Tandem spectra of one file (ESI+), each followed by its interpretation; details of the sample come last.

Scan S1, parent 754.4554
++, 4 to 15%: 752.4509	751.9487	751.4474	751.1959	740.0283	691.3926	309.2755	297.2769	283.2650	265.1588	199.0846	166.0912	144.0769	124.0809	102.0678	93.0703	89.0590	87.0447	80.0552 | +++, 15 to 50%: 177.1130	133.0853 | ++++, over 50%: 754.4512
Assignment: Fragments with one fitting formula: 93.0703 C7H9+, 89.0590 C4H9O2+, 87.0447 C4H7O2+. Commonly read as 89.0590 (polyethylene glycol unit), though other structures fit. No confident formula. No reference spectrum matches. RT 6.2 min.

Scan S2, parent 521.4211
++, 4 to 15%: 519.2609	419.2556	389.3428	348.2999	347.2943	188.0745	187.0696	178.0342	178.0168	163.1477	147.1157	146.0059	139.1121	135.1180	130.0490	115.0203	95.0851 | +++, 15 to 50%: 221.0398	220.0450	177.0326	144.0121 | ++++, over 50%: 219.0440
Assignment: Best ion formula, uncertain: C32H57O5+. This scan alone may not settle the call. RT 6.3 min.

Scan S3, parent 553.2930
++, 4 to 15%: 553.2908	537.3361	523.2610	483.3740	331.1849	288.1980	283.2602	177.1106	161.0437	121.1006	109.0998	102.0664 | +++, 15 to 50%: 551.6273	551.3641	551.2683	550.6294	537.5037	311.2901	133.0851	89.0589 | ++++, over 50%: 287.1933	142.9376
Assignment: Fragments with one fitting formula: 89.0589 C4H9O2+. Commonly read as 89.0589 (polyethylene glycol unit), though other structures fit. No confident formula. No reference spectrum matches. RT 6.4 min.

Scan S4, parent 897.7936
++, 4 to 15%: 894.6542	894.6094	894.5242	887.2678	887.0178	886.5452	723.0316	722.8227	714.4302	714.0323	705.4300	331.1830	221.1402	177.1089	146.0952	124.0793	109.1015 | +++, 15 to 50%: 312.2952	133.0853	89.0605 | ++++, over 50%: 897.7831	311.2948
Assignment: Fragments with one fitting formula: 109.1015 C8H13+, 89.0605 C4H9O2+. Commonly read as 89.0605 (polyethylene glycol unit), though other structures fit. No confident formula. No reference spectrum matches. RT 6.5 min.

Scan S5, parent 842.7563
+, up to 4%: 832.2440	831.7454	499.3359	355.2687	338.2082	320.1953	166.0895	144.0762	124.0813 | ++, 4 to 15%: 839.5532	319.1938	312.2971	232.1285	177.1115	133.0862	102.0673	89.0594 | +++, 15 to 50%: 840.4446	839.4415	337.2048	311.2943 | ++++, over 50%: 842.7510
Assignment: Fragments with one fitting formula: 89.0594 C4H9O2+. Commonly read as 89.0594 (polyethylene glycol unit), though other structures fit. No confident formula. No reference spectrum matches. RT 6.5 min.

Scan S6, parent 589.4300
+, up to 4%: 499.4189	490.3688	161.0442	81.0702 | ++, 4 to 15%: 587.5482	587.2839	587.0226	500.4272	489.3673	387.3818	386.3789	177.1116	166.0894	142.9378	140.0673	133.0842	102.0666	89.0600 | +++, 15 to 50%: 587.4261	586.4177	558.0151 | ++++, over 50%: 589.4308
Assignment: Fragments with one fitting formula: 89.0600 C4H9O2+, 81.0702 C6H9+. Commonly read as 89.0600 (polyethylene glycol unit), though other structures fit. No confident formula. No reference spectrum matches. RT 6.5 min.

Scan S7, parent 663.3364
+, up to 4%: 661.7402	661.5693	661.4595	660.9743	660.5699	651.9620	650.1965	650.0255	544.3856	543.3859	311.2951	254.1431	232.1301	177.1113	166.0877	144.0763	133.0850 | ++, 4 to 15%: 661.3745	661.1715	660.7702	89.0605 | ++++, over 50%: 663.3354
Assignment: Fragments with one fitting formula: 89.0605 C4H9O2+. Commonly read as 89.0605 (polyethylene glycol unit), though other structures fit. No confident formula. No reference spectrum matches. RT 6.7 min.

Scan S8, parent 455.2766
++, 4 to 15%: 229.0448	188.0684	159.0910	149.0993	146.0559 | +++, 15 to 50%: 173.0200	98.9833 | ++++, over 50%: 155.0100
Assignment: Likely formula C21H43O8P ([M+H]+, ion C21H44O8P+). Likely class: Glycerophospholipids. Estimated probability 0.96. RT 6.8 min.
Annotated peaks: 98.9833: H4O4P+; 155.0100: C3H8O5P+; 173.0200: C3H10O6P+; 229.0448: C6H14O7P+
